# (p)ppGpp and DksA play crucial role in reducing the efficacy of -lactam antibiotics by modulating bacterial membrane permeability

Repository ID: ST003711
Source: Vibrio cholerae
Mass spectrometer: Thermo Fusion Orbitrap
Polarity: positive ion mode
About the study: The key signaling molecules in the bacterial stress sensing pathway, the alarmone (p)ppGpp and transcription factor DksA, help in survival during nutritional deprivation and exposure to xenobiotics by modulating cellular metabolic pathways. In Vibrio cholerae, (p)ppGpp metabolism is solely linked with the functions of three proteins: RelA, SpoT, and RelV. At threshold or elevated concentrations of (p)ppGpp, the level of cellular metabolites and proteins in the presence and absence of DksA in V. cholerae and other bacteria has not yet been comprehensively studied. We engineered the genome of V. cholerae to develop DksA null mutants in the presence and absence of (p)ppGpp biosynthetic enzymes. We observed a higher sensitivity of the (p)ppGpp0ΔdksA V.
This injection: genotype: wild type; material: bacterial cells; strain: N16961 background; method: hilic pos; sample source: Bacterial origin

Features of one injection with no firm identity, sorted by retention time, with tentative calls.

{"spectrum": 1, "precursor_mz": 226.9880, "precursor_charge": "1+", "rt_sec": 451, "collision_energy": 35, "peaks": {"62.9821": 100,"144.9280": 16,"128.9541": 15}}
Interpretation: Likely salt cluster ion: C4H7O5Na4+. This scan alone may not settle the call.

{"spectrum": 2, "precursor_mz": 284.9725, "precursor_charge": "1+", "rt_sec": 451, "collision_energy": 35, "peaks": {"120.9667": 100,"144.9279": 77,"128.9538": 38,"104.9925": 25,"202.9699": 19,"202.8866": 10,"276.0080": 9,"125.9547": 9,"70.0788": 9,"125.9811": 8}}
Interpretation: Reads as inorganic or metal-containing ion.

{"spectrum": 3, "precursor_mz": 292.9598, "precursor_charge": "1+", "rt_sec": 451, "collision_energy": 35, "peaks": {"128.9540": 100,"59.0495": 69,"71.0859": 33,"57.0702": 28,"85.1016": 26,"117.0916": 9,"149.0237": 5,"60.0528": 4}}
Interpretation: Small ions: 85.1016 C6H13+, 71.0859 C5H11+, 59.0495 C3H7O+, 57.0702 C4H9+. No confident formula. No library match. The spectrum may be mixed.

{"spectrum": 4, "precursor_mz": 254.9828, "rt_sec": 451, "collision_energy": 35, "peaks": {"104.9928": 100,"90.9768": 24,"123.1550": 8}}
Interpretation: Likely salt cluster ion: C5H7O6Na4+. This scan alone may not settle the call.

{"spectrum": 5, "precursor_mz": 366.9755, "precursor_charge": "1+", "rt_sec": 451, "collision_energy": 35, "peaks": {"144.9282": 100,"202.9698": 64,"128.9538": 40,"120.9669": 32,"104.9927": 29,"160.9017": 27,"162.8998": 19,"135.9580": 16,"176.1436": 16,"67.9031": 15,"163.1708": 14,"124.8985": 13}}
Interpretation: Reads as inorganic or metal-containing ion.

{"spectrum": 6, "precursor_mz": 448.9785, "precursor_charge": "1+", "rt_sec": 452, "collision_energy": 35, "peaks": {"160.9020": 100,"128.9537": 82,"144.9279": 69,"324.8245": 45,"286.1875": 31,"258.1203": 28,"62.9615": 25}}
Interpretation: Reads as inorganic or metal-containing ion.

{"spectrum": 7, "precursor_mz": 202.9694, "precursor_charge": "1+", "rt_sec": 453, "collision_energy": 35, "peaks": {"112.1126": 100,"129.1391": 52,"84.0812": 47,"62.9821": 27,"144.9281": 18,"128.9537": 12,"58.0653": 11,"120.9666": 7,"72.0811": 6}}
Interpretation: Likely salt cluster ion: C4H6O4Na2K+. This scan alone may not settle the call.

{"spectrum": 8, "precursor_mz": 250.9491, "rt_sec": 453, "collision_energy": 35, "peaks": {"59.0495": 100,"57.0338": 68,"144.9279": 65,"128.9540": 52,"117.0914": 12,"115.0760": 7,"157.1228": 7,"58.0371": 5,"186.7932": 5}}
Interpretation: No confident formula. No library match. The spectrum may be mixed.

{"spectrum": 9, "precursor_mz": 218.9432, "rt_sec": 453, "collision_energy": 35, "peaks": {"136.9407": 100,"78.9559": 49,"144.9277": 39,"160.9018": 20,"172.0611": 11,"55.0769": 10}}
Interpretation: Reads as inorganic or metal-containing ion.

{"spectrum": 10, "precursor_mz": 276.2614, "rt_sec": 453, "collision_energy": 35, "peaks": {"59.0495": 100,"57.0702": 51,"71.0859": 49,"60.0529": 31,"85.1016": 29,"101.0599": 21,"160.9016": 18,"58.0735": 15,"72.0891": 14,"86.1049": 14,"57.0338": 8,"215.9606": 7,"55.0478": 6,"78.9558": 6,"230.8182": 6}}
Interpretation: Ion C16H35O3+, likely [M+H]+ of C16H34O3; structure open. What was isolated is the M+1 isotope of that ion.

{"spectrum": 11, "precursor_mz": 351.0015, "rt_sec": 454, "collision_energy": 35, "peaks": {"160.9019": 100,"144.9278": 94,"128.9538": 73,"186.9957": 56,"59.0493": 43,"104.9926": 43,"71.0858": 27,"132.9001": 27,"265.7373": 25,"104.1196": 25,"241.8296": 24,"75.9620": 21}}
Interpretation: Likely salt cluster ion: C8H12O8Na5+. This scan alone may not settle the call. The spectrum may be mixed.

{"spectrum": 12, "precursor_mz": 278.2690, "precursor_charge": "1+", "rt_sec": 454, "collision_energy": 35, "peaks": {"59.0495": [100, "C3H7O+"],"103.0758": [71, "C5H11O2+ (C10H25NO lost)"],"57.0702": [37, "C4H9+"],"71.0859": [32, "C5H11+"],"85.1016": [27, "C6H13+ (C9H23NO3 lost)"],"121.0864": [13, "C5H13O3+ (C10H23N lost)"],"149.0240": 6,"219.0579": 4,"160.9016": 4}}
Interpretation: Tentatively 1-[2-(2-methoxyethoxy)ethoxy]decane, CCCCCCCCCCOCCOCCOC or a related isomer (C15H32O3, [M+NH4]+). Class: Organooxygen compounds.
Candidates for C15H32O3 [M+NH4]+, with the chance of each: 1-[2-(2-methoxyethoxy)ethoxy]decane, CCCCCCCCCCOCCOCCOC 0.52; 2-(1-decoxypropan-2-yloxy)ethanol, CCCCCCCCCCOCC(C)OCCO 0.04; something else 0.44

{"spectrum": 13, "precursor_mz": 193.1434, "precursor_charge": "1+", "rt_sec": 455, "collision_energy": 35, "peaks": {"59.0495": [100, "C3H7O+ (C6H14O3 lost)"]}}
Interpretation: Ion C9H21O4+, likely [M+H]+ of C9H20O4; structure open.
Candidates for C9H20O4 [M+H]+, with the chance of each: 3-[3-(3-hydroxypropoxy)propoxy]propan-1-ol, OCCCOCCCOCCCO 0.14; CC(CO)OCCCOCCCO (in silico) 0.07; 2-[2-(2-hydroxypropoxy)propoxy]propan-1-ol, CC(O)COC(C)COC(C)CO 0.06; something else 0.73

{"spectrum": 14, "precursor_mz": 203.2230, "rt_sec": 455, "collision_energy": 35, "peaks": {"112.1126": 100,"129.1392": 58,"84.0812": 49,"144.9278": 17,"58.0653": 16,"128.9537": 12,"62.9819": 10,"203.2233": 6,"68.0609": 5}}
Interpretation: Composition C10H27N4+; not identified further. This scan alone may not settle the call. Much of the strong signal is not assigned to this ion. The spectrum may be mixed.

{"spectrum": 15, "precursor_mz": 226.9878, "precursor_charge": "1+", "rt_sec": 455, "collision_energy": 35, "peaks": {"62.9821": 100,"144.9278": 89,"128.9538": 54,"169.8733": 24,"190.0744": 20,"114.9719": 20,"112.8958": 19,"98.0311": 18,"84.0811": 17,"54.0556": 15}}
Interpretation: Likely salt cluster ion: C4H7O5Na4+. This scan alone may not settle the call. The spectrum may be mixed.

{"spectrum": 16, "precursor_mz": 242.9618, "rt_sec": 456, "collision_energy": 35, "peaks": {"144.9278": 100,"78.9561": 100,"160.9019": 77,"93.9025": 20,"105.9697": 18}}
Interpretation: Reads as inorganic or metal-containing ion. The spectrum may be mixed.
